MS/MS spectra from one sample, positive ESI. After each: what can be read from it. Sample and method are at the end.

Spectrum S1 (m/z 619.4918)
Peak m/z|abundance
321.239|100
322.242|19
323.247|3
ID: Tentative composition C36H68NaO6+. A better scan would help confirm this. Confidence 0.79. It comes off at 6.1 min.

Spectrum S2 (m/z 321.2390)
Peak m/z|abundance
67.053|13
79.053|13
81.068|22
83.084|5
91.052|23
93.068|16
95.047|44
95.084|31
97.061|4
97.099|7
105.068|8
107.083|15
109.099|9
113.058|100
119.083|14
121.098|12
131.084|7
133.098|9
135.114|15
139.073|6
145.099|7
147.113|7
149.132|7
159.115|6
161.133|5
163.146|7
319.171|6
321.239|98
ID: Tentatively 10-Oxooctadecanoic acid, CCCCCCCCC(=O)CCCCCCCCC(=O)O (C18H34O3, [M+Na]+). This ion alone may not settle the call. Confidence 0.59. It comes off at 6.2 min.
Peak formulas, by exact mass: 321.239 = precursor | 159.115 = C12H15+ | 149.132 = C11H17+ | 131.084 = C10H11+ | 97.099 = C7H13+ | 97.061 = C4H10NaO+ | 83.084 = C6H11+ | 79.053 = C6H7+

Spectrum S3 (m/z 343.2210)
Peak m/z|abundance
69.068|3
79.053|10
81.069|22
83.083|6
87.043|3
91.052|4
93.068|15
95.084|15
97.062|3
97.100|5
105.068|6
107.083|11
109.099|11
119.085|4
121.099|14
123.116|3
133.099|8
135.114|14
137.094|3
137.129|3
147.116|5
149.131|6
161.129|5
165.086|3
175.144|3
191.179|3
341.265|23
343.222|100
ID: Tentative composition C20H32NaO3+. This ion alone may not settle the call. Confidence 0.70. It comes off at 6.2 min.
Peak formulas, by exact mass: 343.222 = precursor | 191.179 = C14H23+ | 165.086 = C8H14NaO2+ | 149.131 = C11H17+ | 147.116 = C11H15+ | 137.094 = C9H13O+ | 133.099 = C10H13+ | 123.116 = C9H15+ | 119.085 = C9H11+ | 97.100 = C7H13+ | 97.062 = C4H10NaO+ | 87.043 = C4H7O2+ | 83.083 = C6H11+ | 81.069 = C6H9+ | 79.053 = C6H7+ | 69.068 = C5H9+

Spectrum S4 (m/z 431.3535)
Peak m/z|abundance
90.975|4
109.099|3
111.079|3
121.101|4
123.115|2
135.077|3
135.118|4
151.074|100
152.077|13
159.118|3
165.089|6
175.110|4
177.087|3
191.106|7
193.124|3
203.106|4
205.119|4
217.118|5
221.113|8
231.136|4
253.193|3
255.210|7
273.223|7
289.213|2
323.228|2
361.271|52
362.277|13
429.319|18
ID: Tentative composition C28H47O3+. Confidence 0.66. It comes off at 6.3 min.
Structure candidates for C28H46O3 [M+H]+, most likely first: 8% Cc1c(O)cc2c(c1C)OC(C)(CCCC(C)CCCC(C)CCCC(C)C)CC2=O | 7% Cc1c(O)cc2c(c1C)OC(C)(CCCC(C)CCCC(C)CCC1OC1(C)C)CC2 (in silico) | 85% something else
Peak formulas, by exact mass: 361.271 = C23H37O3+ loss of C5H10 | 255.210 = C19H27+ | 231.136 = C15H19O2+ | 221.113 = C13H17O3+ | 217.118 = C14H17O2+ | 205.119 = C13H17O2+ | 191.106 = C12H15O2+ | 175.110 = C12H15O+ | 165.089 = C10H13O2+ | 151.074 = C9H11O2+

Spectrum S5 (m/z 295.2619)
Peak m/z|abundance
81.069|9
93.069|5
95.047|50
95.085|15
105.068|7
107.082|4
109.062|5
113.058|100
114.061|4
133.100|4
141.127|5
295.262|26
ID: Ion C19H35O2+, likely [M+H]+ of C19H34O2; structure open. Confidence 0.71. It comes off at 6.3 min.
Peak formulas, by exact mass: 295.262 = precursor | 141.127 = C9H17O+ | 113.058 = C6H9O2+ | 109.062 = C7H9O+ | 105.068 = C8H9+ | 95.085 = C7H11+ | 95.047 = C6H7O+ | 93.069 = C7H9+ | 81.069 = C6H9+

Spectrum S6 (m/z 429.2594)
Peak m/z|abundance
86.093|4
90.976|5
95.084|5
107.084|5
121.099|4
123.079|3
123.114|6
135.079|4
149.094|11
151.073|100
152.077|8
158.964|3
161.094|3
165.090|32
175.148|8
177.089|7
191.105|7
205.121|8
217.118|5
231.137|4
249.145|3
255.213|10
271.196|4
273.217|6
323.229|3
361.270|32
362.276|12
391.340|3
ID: Candidate ion formulas, none certain: C24H38NaO5+ (score 0.10, explains 87%). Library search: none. It comes off at 6.3 min.

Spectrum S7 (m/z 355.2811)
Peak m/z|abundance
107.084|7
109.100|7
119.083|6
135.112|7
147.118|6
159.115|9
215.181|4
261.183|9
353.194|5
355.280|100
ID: Tentative composition C21H39O4+. A better scan would help confirm this. It comes off at 6.5 min.

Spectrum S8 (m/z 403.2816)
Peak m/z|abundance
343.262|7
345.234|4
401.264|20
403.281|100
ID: Tentative composition C23H40NaO4+. A better scan would help confirm this. It comes off at 6.7 min.

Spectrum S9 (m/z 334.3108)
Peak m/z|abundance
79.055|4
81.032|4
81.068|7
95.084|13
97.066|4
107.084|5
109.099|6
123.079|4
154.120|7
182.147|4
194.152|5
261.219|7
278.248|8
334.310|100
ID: Tentative composition C22H40NO+. Confidence 0.76. It comes off at 7.0 min.
Peak formulas, by exact mass: 334.310 = precursor | 278.248 = C18H32NO+ loss of C4H8 | 261.219 = C18H29O+ loss of C4H11N | 194.152 = C12H20NO+ | 154.120 = C9H16NO+ | 123.079 = C8H11O+ | 109.099 = C8H13+ | 107.084 = C8H11+ | 95.084 = C7H11+ | 81.068 = C6H9+ | 81.032 = C5H5O+ | 79.055 = C6H7+

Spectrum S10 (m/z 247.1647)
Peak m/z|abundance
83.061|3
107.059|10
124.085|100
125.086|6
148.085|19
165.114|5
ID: Tentative composition C12H19N6+. Confidence 0.74. It comes off at 7.6 min.
Peak formulas, by exact mass: 148.085 = C8H10N3+ loss of C4H9N3 | 124.085 = C6H10N3+ | 107.059 = C6H7N2+

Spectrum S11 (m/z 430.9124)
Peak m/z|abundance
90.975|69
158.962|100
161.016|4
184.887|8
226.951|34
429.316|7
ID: Likely salt cluster ion: C6H6O12Na7+. Confidence 0.84. It comes off at 7.7 min.

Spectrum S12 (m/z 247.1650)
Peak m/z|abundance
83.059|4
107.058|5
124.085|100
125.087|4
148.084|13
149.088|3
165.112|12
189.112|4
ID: Tentative composition C12H19N6+. Confidence 0.74. It comes off at 8.1 min.
Peak formulas, by exact mass: 189.112 = C10H13N4+ loss of C2H6N2 | 165.112 = C8H13N4+ loss of C4H6N2 | 148.084 = C8H10N3+ loss of C4H9N3 | 124.085 = C6H10N3+ | 107.058 = C6H7N2+

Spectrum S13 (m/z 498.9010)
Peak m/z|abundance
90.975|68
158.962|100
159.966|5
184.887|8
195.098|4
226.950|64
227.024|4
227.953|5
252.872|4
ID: Likely salt cluster ion: C7H3O10F6Na6+. Confidence 0.96. It comes off at 8.2 min.

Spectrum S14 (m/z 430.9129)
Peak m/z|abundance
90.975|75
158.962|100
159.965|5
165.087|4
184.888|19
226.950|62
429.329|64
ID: Likely salt cluster ion: C6H6O12Na7+. Confidence 0.84. It comes off at 8.2 min.

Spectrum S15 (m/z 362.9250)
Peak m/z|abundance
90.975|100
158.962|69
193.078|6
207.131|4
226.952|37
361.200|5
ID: Likely inorganic or metal-containing ion. Confidence 0.80. It comes off at 8.2 min.

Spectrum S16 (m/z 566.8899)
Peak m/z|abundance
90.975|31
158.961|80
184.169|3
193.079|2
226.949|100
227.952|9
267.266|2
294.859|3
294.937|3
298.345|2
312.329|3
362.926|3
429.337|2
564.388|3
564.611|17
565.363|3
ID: Likely inorganic or metal-containing ion. Confidence 0.80. It comes off at 8.4 min.

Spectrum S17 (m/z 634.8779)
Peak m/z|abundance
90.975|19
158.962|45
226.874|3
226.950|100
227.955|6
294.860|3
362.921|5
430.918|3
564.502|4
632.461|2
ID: Likely inorganic or metal-containing ion. Confidence 0.80. It comes off at 8.5 min.

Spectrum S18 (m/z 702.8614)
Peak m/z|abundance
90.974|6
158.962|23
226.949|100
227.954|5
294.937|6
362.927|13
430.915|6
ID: Likely salt cluster ion: C7H14O21P2Na9+. A better scan would help confirm this. Confidence 0.68. It comes off at 8.6 min.

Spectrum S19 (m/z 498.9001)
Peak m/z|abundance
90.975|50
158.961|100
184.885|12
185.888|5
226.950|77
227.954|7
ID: Likely salt cluster ion: C7H3O10F6Na6+. Confidence 0.96. It comes off at 8.7 min.

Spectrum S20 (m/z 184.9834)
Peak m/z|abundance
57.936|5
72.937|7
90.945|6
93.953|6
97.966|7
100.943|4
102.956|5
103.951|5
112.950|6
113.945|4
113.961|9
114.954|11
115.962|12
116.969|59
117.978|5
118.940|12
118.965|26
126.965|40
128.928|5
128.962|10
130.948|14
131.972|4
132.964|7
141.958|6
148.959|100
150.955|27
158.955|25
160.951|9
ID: Likely inorganic or metal-containing ion. Confidence 0.80. It comes off at 8.7 min.

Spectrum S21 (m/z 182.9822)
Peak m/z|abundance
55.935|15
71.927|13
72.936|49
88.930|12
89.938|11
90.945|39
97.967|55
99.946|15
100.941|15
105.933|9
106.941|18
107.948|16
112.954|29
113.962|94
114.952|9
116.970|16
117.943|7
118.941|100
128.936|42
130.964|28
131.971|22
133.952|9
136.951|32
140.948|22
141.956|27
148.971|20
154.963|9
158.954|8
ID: Likely inorganic or metal-containing ion. Confidence 0.80. It comes off at 8.9 min.

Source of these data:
Species: Homo sapiens
Acquired on: maXis
Study design: NIST research grade test materials of homogenized human fecal material from vegan and omnivore donors, in lyophilized and aqueous forms, were analysed by LC-MS in positive mode. Each sample was run in triplicate injections alongside blanks and pooled QC mixes.
Material: homogenized human fecal material
Method: positive polarity, maXis Q-TOF
Title: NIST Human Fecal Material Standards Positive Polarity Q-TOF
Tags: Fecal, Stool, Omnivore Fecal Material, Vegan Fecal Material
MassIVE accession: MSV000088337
